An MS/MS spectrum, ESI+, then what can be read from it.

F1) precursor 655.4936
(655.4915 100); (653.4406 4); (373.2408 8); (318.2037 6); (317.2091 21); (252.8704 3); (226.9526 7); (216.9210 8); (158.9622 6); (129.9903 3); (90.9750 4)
Ion formula probably C39H68NaO6+. This scan alone may not settle the call. Eluted at 10.4 min.

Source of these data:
Source: Mus musculus
Instrument: impact
Preparation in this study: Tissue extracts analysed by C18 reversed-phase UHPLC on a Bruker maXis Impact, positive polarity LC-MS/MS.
Method: C18 RP-UHPLC positive maXis Impact
Material: uterus
MassIVE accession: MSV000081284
